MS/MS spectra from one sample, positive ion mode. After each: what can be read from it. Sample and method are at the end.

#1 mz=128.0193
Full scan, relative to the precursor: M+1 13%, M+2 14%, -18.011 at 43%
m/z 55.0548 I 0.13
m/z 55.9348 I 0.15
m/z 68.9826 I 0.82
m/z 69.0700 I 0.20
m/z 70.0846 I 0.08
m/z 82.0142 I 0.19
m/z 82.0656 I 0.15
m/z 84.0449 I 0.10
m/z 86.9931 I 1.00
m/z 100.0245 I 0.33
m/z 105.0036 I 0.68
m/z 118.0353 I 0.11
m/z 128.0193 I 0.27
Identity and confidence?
Probably not a sample metabolite as such: magnesium adduct ion, MgC3H6NO3+. Estimated probability 0.82. Retention time: 113 s. Energy setting: 40.

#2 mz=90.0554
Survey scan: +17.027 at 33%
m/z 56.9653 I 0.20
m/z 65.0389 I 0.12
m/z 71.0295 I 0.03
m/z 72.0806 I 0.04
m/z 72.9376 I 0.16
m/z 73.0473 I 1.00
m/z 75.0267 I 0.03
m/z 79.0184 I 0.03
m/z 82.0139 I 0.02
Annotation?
Reads as siloxane background ion. Estimated probability 0.95. Retention time: 113 s. Energy setting: 40.

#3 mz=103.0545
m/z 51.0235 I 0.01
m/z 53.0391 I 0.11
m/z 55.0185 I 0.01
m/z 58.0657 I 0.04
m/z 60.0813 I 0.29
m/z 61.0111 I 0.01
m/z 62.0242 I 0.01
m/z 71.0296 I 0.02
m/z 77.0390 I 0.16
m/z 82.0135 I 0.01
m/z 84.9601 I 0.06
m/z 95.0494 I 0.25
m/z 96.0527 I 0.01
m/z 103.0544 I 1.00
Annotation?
Ion formula C8H7+; adduct and structure open. Another ion of the same compound would help confirm this. The spectrum may be mixed. Retention time: 113 s. Energy setting: 40.

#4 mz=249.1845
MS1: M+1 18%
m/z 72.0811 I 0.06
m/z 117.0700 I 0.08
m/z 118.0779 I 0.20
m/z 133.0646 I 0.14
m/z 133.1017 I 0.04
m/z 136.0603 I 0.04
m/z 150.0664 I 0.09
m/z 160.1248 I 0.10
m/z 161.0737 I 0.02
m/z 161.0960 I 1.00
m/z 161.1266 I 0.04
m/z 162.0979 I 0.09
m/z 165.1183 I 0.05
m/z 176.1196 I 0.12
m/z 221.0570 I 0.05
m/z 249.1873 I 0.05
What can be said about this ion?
Ion C16H25O2+, likely [M+H]+ of C16H24O2; structure open. Estimated probability 0.76. Retention time: 113 s. Energy setting: 40.
Fragment ions: 249.1873 C16H25O2+ (precursor); 176.1196 C12H16O+•; 161.0960 C11H13O+ (C5H12O lost); 133.0646 C9H9O+ (C7H16O lost); 118.0779 C9H10+•; 117.0700 C9H9+ (C7H16O2 lost)

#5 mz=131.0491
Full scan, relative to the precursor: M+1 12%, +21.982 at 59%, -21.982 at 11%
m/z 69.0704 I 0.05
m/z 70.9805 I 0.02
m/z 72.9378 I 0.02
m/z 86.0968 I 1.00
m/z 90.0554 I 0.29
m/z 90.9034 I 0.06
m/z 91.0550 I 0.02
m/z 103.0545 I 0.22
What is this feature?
Neutral losses: CO to 103.0545. Fragments with one fitting formula: 103.0545 C8H7+. Retention time: 113 s. Energy setting: 40.

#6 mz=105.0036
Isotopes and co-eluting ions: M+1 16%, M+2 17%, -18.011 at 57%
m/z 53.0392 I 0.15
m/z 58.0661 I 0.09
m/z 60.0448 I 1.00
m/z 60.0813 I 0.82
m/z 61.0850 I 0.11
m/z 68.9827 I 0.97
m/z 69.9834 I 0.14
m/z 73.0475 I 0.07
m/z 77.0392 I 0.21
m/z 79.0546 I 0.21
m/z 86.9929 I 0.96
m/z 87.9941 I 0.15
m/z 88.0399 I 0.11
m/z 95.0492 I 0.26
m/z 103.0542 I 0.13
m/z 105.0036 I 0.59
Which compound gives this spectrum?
Neutral losses: H2O to 86.9929, 2 H2O to 68.9827. Retention time: 113 s. Energy setting: 40.

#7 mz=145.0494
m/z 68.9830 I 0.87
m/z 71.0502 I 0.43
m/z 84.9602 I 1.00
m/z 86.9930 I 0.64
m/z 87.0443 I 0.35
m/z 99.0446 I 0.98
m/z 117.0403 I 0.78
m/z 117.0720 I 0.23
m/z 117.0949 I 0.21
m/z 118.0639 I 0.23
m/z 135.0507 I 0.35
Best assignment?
Ion formula C6H9O4+; adduct and structure open. Some main peaks are unassigned, so the spectrum may be mixed. The spectrum may be mixed. Retention time: 113 s. Energy setting: 40.

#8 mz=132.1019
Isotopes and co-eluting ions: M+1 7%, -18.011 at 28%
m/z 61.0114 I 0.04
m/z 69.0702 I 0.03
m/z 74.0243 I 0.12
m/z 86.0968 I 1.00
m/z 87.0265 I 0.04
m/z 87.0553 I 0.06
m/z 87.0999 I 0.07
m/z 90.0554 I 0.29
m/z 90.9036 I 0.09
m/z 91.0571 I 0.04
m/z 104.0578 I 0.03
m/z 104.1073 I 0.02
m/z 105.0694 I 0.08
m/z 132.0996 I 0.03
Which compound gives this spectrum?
Tentatively Leucine, CC(C)CC(N)C(=O)O or a related isomer (C6H13NO2, [M+H]+). Class: Carboxylic acids and derivatives. Estimated probability 0.63. Retention time: 112 s. Energy setting: 40.
Fragment ions: 90.0554 C3H8NO2+ (C3H6 lost); 86.0968 C5H12N+ (CH2O2 lost); 74.0243 C2H4NO2+ (C4H10 lost)
Ranked candidates for C6H13NO2 [M+H]+: Leucine, CC(C)CC(N)C(=O)O, p=0.63; Isoleucine, CCC(C)C(N)C(=O)O, p=0.05; none of these, p=0.32

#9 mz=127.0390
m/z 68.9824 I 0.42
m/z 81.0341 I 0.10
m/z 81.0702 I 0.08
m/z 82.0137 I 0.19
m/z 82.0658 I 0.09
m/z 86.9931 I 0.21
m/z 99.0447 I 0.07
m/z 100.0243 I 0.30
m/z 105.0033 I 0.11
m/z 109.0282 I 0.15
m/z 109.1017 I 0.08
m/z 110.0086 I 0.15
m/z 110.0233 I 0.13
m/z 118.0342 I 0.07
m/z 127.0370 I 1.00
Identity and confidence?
Probably not a sample metabolite as such: magnesium adduct ion, MgC8H7+. Estimated probability 0.51. The spectrum may be mixed. Retention time: 113 s. Energy setting: 40.

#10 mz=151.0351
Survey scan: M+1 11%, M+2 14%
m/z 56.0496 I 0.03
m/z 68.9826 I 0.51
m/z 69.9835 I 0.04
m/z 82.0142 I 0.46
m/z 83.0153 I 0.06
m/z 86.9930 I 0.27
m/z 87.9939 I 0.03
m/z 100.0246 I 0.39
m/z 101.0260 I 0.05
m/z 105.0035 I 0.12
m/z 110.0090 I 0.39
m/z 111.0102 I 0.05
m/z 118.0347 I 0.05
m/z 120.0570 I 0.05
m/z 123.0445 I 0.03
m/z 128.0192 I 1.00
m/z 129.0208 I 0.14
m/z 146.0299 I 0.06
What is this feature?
Probably not a sample metabolite as such: magnesium adduct ion, MgC5H7N2O2+. Estimated probability 0.79. Retention time: 112 s. Energy setting: 40.

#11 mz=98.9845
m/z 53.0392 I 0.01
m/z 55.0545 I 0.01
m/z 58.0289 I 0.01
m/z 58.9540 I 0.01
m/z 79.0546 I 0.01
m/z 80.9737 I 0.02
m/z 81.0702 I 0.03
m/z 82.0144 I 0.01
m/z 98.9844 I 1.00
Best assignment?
Neutral losses: H2O to 80.9737. Retention time: 113 s. Energy setting: 40.

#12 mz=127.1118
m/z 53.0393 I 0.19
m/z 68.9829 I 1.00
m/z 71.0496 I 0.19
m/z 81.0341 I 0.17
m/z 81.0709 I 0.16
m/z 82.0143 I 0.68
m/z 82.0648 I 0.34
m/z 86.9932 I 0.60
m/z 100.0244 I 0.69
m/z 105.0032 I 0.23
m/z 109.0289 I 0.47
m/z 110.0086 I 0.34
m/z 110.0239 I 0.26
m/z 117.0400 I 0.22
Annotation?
Ion formula probably C8H15O+. Another ion of the same compound would help confirm this. Some main peaks are unassigned, so the spectrum may be mixed. The spectrum may be mixed. Retention time: 112 s. Energy setting: 40.

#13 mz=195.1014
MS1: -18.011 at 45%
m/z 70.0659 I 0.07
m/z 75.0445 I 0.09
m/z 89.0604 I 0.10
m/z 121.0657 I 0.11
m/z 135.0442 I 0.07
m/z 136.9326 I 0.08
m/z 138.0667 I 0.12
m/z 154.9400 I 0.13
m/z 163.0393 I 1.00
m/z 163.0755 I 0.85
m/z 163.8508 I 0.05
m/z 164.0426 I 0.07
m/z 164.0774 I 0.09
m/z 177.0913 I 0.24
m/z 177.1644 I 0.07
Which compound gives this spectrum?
Ion C11H15O3+, likely [M+H]+ of C11H14O3; structure open. Estimated probability 0.85. Retention time: 113 s. Energy setting: 40.
Fragment ions: 177.0913 C11H13O2+ (H2O lost); 163.0755 C10H11O2+ (CH4O lost); 138.0667 C8H10O2+•; 135.0442 C8H7O2+ (C3H8O lost); 121.0657 C8H9O+ (C3H6O2 lost); 75.0445 C3H7O2+ (C8H8O lost)
Ranked candidates for C11H14O3 [M+H]+: 3,3-dimethoxy-1-phenylpropan-1-one, COC(CC(=O)c1ccccc1)OC, p=0.11; 1-[3-(dimethoxymethyl)phenyl]ethanone, COC(OC)c1cccc(C(C)=O)c1, p=0.05; 1-[4-(dimethoxymethyl)phenyl]ethanone, COC(OC)c1ccc(C(C)=O)cc1, p=0.03; none of these, p=0.81

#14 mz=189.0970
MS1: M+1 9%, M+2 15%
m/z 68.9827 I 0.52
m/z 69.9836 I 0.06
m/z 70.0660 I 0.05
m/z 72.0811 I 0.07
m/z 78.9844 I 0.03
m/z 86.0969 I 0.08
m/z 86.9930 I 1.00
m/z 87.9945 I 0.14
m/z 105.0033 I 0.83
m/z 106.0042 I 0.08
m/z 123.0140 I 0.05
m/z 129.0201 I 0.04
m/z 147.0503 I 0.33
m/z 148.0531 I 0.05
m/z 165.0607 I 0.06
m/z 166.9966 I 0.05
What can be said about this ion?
Neutral losses: C3H6 to 147.0503. Retention time: 112 s. Energy setting: 40.

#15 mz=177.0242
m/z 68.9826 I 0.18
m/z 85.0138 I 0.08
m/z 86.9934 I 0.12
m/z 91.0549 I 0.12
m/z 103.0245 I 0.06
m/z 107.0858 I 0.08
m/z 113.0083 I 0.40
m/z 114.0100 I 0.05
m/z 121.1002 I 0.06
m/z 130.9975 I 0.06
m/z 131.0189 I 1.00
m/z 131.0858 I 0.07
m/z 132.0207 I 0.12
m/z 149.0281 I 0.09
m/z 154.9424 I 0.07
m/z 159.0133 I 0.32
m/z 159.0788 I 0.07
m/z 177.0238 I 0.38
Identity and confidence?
Probably not a sample metabolite as such: magnesium adduct ion, MgC4H9O6+. Estimated probability 0.69. The spectrum may be mixed. Retention time: 113 s. Energy setting: 40.

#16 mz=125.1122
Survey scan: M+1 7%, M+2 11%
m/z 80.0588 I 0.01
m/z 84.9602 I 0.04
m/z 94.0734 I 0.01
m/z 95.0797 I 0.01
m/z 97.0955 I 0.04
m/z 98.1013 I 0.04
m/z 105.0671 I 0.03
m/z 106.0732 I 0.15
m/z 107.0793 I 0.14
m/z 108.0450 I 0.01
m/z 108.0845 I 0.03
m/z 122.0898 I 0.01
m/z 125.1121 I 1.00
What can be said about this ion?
Neutral losses: HCN to 98.1013. Retention time: 113 s. Energy setting: 40.

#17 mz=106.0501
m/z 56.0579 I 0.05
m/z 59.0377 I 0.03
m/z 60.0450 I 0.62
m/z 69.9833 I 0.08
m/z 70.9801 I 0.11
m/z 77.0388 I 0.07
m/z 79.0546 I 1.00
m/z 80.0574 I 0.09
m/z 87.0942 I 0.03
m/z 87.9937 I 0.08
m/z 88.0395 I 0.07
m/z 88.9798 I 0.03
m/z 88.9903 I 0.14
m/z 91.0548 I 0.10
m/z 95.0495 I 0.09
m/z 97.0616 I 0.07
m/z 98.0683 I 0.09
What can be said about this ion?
Ion formula C3H8NO3+; adduct and structure open. Some main peaks are unassigned, so the spectrum may be mixed. The spectrum may be mixed. Retention time: 113 s. Energy setting: 40.

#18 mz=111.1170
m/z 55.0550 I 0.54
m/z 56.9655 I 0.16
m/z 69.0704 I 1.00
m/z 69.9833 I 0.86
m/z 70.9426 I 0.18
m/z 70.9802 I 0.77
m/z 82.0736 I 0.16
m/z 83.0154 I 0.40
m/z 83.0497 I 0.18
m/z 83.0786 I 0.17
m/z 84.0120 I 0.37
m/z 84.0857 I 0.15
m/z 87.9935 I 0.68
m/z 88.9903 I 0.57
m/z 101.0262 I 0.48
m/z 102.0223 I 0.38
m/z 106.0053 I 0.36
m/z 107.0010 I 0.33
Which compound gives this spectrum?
Ion formula C8H15+; adduct and structure open. Possibly formed in the source. Some main peaks are unassigned, so the spectrum may be mixed. Retention time: 112 s. Energy setting: 40.

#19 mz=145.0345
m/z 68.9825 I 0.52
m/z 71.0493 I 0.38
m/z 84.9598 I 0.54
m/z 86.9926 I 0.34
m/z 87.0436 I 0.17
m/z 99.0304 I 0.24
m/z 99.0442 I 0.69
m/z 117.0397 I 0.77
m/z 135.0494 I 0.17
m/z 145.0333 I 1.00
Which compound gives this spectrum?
Neutral losses: CO to 117.0397, CH2O2 to 99.0304. The spectrum may be mixed. Retention time: 113 s. Energy setting: 40.

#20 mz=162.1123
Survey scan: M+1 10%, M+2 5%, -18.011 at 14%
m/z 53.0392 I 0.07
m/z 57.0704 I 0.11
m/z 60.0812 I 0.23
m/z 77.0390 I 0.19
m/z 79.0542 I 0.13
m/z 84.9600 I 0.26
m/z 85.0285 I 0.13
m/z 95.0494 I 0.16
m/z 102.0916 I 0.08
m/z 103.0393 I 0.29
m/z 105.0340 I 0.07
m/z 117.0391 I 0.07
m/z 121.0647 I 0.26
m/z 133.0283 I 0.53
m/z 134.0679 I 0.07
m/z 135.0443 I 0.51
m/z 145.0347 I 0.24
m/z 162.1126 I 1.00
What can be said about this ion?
Ion formula C7H16NO3+; adduct and structure open. Retention time: 113 s. Energy setting: 40.

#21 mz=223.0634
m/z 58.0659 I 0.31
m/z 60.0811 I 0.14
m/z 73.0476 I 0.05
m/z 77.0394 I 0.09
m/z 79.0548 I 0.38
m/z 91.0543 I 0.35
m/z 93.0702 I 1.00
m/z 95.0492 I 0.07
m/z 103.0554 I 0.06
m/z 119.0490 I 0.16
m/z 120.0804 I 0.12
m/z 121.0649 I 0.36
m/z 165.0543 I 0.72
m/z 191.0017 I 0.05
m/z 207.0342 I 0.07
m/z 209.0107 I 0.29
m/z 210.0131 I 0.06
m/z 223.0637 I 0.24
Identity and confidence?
Fragments with one fitting formula: 121.0649 C8H9O+, 120.0804 C8H10N+, 95.0492 C6H7O+, 93.0702 C7H9+, 91.0543 C7H7+, 79.0548 C6H7+. Commonly read as 91.0543 (benzyl or tropylium), though other structures fit. Retention time: 113 s. Energy setting: 40.

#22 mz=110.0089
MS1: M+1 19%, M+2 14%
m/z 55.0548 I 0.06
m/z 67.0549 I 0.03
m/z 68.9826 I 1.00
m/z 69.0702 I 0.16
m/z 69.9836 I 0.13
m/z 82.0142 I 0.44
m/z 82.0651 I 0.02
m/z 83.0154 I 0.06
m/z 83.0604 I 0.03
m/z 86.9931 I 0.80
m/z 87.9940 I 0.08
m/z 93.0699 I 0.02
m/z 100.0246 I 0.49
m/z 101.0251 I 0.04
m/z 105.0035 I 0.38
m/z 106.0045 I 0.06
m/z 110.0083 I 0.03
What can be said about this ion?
Probably not a sample metabolite as such: magnesium adduct ion, MgC3H4NO2+. Estimated probability 0.88. Retention time: 113 s. Energy setting: 40.

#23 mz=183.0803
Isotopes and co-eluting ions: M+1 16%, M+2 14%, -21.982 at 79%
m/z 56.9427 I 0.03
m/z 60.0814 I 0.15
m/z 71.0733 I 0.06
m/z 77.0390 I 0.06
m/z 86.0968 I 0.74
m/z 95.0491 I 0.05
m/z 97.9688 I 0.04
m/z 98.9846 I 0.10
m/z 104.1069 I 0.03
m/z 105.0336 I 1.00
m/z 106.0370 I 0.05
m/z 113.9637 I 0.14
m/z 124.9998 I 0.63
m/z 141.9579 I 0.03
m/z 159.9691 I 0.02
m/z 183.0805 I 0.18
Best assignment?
Neutral losses: C6H6 to 105.0336. Fragments with one fitting formula: 86.0968 C5H12N+, 77.0390 C6H5+, 60.0814 C3H10N+. Commonly read as 86.0968 (leucine or isoleucine immonium), though other structures fit. Retention time: 112 s. Energy setting: 40.

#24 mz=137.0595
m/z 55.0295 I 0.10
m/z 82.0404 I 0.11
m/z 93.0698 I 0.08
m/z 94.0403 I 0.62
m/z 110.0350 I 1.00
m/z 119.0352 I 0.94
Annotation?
Ion formula probably C8H9O2+. This scan alone may not settle the call. The spectrum may be mixed. Retention time: 113 s. Energy setting: 40.

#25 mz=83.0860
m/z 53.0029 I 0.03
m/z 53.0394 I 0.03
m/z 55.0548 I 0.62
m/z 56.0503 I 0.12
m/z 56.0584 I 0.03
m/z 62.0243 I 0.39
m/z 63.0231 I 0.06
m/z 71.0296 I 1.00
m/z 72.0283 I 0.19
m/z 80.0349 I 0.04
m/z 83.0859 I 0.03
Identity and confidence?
Neutral losses: C2H4 to 55.0548. Fragments with one fitting formula: 55.0548 C4H7+. The spectrum may be mixed. Retention time: 112 s. Energy setting: 40.

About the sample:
Source: Homo sapiens
MS platform: Thermo Q Exactive HF-X Orbitrap
Genotype: ESRP1 knockdown (shRNA)
Method: positive ion mode
Strain: SNU-668 Erastin-resistant
Material: gastric cancer cells
Run details: chromatography: Reversed phase; ACQUITY UPLC HSS T3 (100 x 2.1 mm, 1.8 µm); treatment: Knockout
Data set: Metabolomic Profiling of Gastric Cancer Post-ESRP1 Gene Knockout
